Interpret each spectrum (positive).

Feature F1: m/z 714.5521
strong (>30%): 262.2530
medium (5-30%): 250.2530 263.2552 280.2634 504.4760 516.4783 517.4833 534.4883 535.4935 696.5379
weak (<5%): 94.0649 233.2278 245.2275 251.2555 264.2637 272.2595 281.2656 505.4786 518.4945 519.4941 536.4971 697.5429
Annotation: A weak lead: HexCer 34:2;O3, C40H75NO9, [M+H]+. Estimated probability 0.53. Observed at 9.9 min.
Assigned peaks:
  m/z 250.2530 C17H32N+
  m/z 262.2530 C18H32N+
  m/z 280.2634 C18H34NO+
  m/z 504.4760 C33H62NO2+
  m/z 516.4783 C34H62NO2+
  m/z 518.4945 C34H64NO2+
  m/z 534.4883 C34H64NO3+
  m/z 696.5379 C40H74NO8+

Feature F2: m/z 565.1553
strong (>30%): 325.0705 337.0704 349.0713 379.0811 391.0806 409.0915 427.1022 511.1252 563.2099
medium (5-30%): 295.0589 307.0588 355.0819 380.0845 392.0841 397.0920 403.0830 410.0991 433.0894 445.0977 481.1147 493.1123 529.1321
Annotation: The ion is C26H29O14+. Observed at 3.5 min.

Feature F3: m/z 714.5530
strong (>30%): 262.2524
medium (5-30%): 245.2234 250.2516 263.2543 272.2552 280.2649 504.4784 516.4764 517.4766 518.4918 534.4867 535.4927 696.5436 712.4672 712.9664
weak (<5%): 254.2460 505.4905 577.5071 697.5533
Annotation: A weak lead: HexCer 34:2;O3, C40H75NO9, [M+H]+. Estimated probability 0.52. Observed at 9.9 min.
Assigned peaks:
  m/z 250.2516 C17H32N+
  m/z 262.2524 C18H32N+
  m/z 504.4784 C33H62NO2+
  m/z 516.4764 C34H62NO2+
  m/z 517.4766 C38H61+
  m/z 518.4918 C34H64NO2+
  m/z 534.4867 C34H64NO3+

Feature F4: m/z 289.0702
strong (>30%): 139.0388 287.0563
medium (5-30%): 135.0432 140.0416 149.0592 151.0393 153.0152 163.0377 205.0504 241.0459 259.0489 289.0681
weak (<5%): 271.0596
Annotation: Best ion formula, uncertain: C15H13O6+. Possibly formed in the source. Estimated probability 0.83. Observed at 3.9 min.
Assigned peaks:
  m/z 135.0432 C8H7O2+
  m/z 139.0388 C7H7O3+
  m/z 149.0592 C9H9O2+
  m/z 151.0393 C8H7O3+
  m/z 163.0377 C9H7O3+
  m/z 271.0596 C15H11O5+
  m/z 289.0681 precursor

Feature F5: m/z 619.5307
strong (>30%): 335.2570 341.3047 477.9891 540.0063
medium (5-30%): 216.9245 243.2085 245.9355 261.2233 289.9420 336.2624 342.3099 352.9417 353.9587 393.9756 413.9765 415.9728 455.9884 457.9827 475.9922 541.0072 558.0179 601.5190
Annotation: The ion is C39H71O5+. Some main peaks are unassigned, so the spectrum may be mixed. Observed at 10.7 min.

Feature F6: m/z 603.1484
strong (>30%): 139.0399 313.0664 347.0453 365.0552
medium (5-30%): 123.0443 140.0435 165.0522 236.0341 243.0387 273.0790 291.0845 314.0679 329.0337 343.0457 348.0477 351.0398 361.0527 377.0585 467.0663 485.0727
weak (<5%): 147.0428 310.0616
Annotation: Best ion formula, uncertain: C30H28NaO12+. This ion alone may not settle the call. Observed at 1.7 min.

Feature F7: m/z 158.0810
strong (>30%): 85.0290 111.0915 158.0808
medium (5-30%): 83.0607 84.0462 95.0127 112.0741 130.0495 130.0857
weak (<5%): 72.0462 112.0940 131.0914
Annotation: The ion is C7H12NO3+. Observed at 0.2 min.

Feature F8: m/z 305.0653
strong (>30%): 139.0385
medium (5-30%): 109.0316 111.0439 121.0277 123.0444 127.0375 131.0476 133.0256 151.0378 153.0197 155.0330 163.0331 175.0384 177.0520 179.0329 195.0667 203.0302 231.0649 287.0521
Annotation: Best ion formula, uncertain: C15H13O7+. This ion alone may not settle the call. Estimated probability 0.70. Observed at 0.9 min.
Assigned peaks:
  m/z 111.0439 C6H7O2+
  m/z 121.0277 C7H5O2+
  m/z 123.0444 C7H7O2+
  m/z 139.0385 C7H7O3+
  m/z 151.0378 C8H7O3+
  m/z 155.0330 C7H7O4+
  m/z 175.0384 C10H7O3+
  m/z 179.0329 C9H7O4+
  m/z 231.0649 C13H11O4+

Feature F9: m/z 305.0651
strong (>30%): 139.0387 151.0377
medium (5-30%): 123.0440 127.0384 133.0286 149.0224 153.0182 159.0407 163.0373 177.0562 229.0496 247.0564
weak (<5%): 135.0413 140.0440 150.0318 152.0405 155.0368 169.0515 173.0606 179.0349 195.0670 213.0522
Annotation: Best ion formula, uncertain: C15H13O7+. This ion alone may not settle the call. Estimated probability 0.63. Observed at 0.8 min.
Assigned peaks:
  m/z 123.0440 C7H7O2+
  m/z 127.0384 C6H7O3+
  m/z 133.0286 C8H5O2+
  m/z 139.0387 C7H7O3+
  m/z 149.0224 C8H5O3+
  m/z 153.0182 C7H5O4+
  m/z 229.0496 C13H9O4+

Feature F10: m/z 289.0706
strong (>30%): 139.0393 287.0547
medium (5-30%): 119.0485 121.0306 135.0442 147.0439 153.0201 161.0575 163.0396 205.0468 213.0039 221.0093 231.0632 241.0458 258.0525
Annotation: Ion C15H13O6+, likely [M+H]+ of C15H12O6; structure open. Observed at 4.1 min.

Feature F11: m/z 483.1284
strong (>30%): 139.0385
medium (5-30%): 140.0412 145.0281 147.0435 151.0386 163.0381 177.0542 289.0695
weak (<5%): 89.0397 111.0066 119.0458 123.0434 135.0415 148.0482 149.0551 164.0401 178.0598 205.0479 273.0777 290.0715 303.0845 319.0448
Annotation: [M+H]+ of C25H22O10; a weak lead is Epigallocatechin-3-O-ferulate, COc1cc(C=CC(=O)OC2Cc3c(O)cc(O)cc3OC2c2cc(O)c(O)c(O)c2)ccc1O or something close to it. Likely class: Flavonoids. Estimated probability 0.52. Observed at 4.2 min.
Structure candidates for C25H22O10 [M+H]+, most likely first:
  Epigallocatechin-3-O-ferulate, COc1cc(C=CC(=O)OC2Cc3c(O)cc(O)cc3OC2c2cc(O)c(O)c(O)c2)ccc1O 0.36
  something else 0.64
Assigned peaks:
  m/z 139.0385 C7H7O3+
  m/z 145.0281 C9H5O2+
  m/z 147.0435 C9H7O2+
  m/z 151.0386 C8H7O3+
  m/z 163.0381 C9H7O3+
  m/z 177.0542 C10H9O3+
  m/z 289.0695 C15H13O6+

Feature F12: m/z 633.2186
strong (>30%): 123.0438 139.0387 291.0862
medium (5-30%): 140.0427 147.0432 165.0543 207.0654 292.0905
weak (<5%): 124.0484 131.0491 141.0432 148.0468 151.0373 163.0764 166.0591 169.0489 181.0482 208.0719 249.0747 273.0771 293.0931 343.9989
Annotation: Fragments with one fitting formula: 139.0387 C7H7O3+, 123.0438 C7H7O2+. Observed at 1.7 min.

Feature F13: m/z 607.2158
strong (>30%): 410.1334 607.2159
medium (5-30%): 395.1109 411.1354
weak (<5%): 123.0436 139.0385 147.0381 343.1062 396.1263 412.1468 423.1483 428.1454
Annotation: Ion C31H36NaO11+, likely [M+Na]+ of C31H36O11; structure open. Likely class: Furanoid lignans. Estimated probability 0.94. Observed at 4.9 min.
Structure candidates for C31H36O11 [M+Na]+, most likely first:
  buddlenol B, COc1cc(C(O)C(CO)Oc2c(OC)cc(C3Oc4c(OC)cc(C=CCO)cc4C3CO)cc2OC)ccc1O 0.25
  Hedyotol C, COc1cc(C(O)C(CO)Oc2c(OC)cc(C3OCC4C(c5ccc(O)c(OC)c5)OCC34)cc2OC)ccc1O 0.23
  something else 0.52

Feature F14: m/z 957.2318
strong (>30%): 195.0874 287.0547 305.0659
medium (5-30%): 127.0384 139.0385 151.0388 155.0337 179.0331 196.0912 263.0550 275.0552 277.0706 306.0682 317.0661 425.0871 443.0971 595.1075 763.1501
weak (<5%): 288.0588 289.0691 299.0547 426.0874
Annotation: Fragments with one fitting formula: 155.0337 C7H7O4+, 139.0385 C7H7O3+. Observed at 2.2 min.

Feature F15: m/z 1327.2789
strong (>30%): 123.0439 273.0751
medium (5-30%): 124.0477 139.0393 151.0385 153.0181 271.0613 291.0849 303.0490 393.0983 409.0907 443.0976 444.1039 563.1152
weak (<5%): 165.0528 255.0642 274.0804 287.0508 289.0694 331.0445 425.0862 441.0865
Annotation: Fragments with one fitting formula: 139.0393 C7H7O3+, 123.0439 C7H7O2+. Observed at 3.7 min.

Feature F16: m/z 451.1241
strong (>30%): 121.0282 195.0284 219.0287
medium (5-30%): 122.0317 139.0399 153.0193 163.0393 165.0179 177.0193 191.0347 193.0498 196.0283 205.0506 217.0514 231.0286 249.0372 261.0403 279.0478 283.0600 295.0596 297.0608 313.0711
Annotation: Tentatively 6C-glucosyl-2-hydroxynaringenin, O=C(CC(=O)c1c(O)cc(O)c(C2OC(CO)C(O)C(O)C2O)c1O)c1ccc(O)cc1 (C21H22O11, [M+H]+). Estimated probability 0.56. Observed at 3.3 min.
Structure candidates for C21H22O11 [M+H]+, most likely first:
  6C-glucosyl-2-hydroxynaringenin, O=C(CC(=O)c1c(O)cc(O)c(C2OC(CO)C(O)C(O)C2O)c1O)c1ccc(O)cc1 0.56
  O=C1CC(O)(c2ccc(O)cc2)Oc2c1c(O)cc(O)c2C1OC(CO)C(O)C(O)C1O 0.05
  something else 0.39
Assigned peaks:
  m/z 121.0282 C7H5O2+
  m/z 163.0393 C9H7O3+
  m/z 165.0179 C8H5O4+
  m/z 193.0498 C10H9O4+
  m/z 195.0284 C9H7O5+
  m/z 219.0287 C11H7O5+
  m/z 231.0286 C12H7O5+
  m/z 283.0600 C16H11O5+
  m/z 297.0608 C13H13O8+
  m/z 313.0711 C17H13O6+

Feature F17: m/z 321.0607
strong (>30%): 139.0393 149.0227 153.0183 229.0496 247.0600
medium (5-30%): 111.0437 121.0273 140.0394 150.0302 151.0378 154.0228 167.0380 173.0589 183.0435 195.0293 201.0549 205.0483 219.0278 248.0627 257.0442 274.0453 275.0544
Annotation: Tentatively Dihydromyricetin, O=C1c2c(O)cc(O)cc2OC(c2cc(O)c(O)c(O)c2)C1O (C15H12O8, [M+H]+). Likely class: Flavonoids. Estimated probability 0.65. Observed at 2.8 min.
Structure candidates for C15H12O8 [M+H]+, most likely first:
  Dihydromyricetin, O=C1c2c(O)cc(O)cc2OC(c2cc(O)c(O)c(O)c2)C1O 0.65
  O=C1C(O)c2c(O)cc(O)cc2OC1c1ccc(O)c(O)c1O 0.15
  O=C1c2c(O)cc(O)cc2OC(c2cc(O)c(O)cc2O)C1O 0.05
  O=C1c2c(O)cc(O)cc2OC(c2c(O)cc(O)cc2O)C1O 0.05
  something else 0.10
Assigned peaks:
  m/z 111.0437 C6H7O2+
  m/z 121.0273 C7H5O2+
  m/z 139.0393 C7H7O3+
  m/z 149.0227 C8H5O3+
  m/z 150.0302 C8H6O3+•
  m/z 151.0378 C8H7O3+
  m/z 153.0183 C7H5O4+
  m/z 173.0589 C11H9O2+
  m/z 183.0435 C12H7O2+
  m/z 195.0293 C9H7O5+
  m/z 201.0549 C12H9O3+
  m/z 205.0483 C11H9O4+
  m/z 219.0278 C11H7O5+
  m/z 229.0496 C13H9O4+
  m/z 247.0600 C13H11O5+
  m/z 257.0442 C14H9O5+
  m/z 275.0544 C14H11O6+

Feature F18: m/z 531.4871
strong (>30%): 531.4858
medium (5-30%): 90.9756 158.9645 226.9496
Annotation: Best ion formula, uncertain: C32H64N2NaO2+. This ion alone may not settle the call. Observed at 11.2 min.

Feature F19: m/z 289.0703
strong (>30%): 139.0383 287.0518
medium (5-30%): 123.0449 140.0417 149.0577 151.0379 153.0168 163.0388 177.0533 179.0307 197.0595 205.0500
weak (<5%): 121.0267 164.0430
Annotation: Best ion formula, uncertain: C15H13O6+. Possibly formed in the source. Estimated probability 0.81. Observed at 3.8 min.
Assigned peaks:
  m/z 139.0383 C7H7O3+
  m/z 151.0379 C8H7O3+
  m/z 163.0388 C9H7O3+
  m/z 177.0533 C10H9O3+
  m/z 197.0595 C13H9O2+
  m/z 205.0500 C11H9O4+

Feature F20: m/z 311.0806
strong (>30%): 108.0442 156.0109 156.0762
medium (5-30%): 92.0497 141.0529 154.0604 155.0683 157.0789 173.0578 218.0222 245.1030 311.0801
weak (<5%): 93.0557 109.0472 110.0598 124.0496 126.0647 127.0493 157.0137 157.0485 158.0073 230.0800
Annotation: [M+H]+ of C12H14N4O4S, probably Sulfadimethoxine, COc1cc(NS(=O)(=O)c2ccc(N)cc2)nc(OC)n1. Likely class: Benzene and substituted derivatives. Estimated probability 0.79. Observed at 4.4 min.
Structure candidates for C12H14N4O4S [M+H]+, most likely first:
  Sulfadimethoxine, COc1cc(NS(=O)(=O)c2ccc(N)cc2)nc(OC)n1 0.79
  sulphamoprine, COc1cc(OC)nc(NS(=O)(=O)c2ccc(N)cc2)n1 0.09
  Sulfadoxine, COc1ncnc(NS(=O)(=O)c2ccc(N)cc2)c1OC 0.05
  something else 0.07
Assigned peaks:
  m/z 92.0497 C6H6N+ from *c1ccc(N)cc1
  m/z 108.0442 C6H6NO+
  m/z 154.0604 C6H8N3O2+ from *Nc1cc(OC)nc(OC)n1
  m/z 156.0109 C6H6NO2S+ from *S(=O)(=O)c1ccc(N)cc1
  m/z 156.0762 C6H10N3O2+ from *Nc1cc(OC)nc(OC)n1
  m/z 218.0222 C6H8N3O4S+ from *S(=O)(=O)Nc1cc(OC)nc(OC)n1
  m/z 245.1030 C12H13N4O2+
  m/z 311.0801 precursor

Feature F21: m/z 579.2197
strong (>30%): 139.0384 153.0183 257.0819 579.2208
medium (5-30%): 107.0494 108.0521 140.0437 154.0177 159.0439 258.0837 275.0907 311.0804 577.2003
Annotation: Best ion formula, uncertain: C30H36NaO10+. Estimated probability 0.70. Observed at 4.3 min.
Assigned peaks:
  m/z 107.0494 C7H7O+
  m/z 139.0384 C7H7O3+
  m/z 153.0183 C7H5O4+
  m/z 159.0439 C10H7O2+
  m/z 275.0907 C15H15O5+
  m/z 579.2208 precursor

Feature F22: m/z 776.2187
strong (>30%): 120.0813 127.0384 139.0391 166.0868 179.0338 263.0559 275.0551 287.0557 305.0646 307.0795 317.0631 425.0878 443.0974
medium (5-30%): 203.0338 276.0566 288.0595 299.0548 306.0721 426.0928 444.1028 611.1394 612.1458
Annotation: Best ion formula, uncertain: C39H38NO16+. Estimated probability 0.54. Observed at 0.5 min.
Assigned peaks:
  m/z 120.0813 C8H10N+
  m/z 127.0384 C6H7O3+
  m/z 139.0391 C7H7O3+
  m/z 166.0868 C9H12NO2+
  m/z 179.0338 C9H7O4+
  m/z 203.0338 C11H7O4+
  m/z 275.0551 C14H11O6+
  m/z 287.0557 C15H11O6+
  m/z 299.0548 C16H11O6+
  m/z 305.0646 C15H13O7+
  m/z 306.0721 C15H14O7+•
  m/z 307.0795 C15H15O7+
  m/z 425.0878 C25H15NO6+•
  m/z 443.0974 C22H19O10+
  m/z 611.1394 C30H27O14+
  m/z 612.1458 C30H28O14+•

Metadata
Source given for the study: food metagenome
Acquired on: maXis
Study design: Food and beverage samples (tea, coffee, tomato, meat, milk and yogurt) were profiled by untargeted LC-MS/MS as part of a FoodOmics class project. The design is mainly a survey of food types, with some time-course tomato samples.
Material: Green tea
Extract: ethanol
Method: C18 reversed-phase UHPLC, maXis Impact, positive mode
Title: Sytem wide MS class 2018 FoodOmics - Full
Tags: GFOP, MS course project, food, beverage, tomato, tea
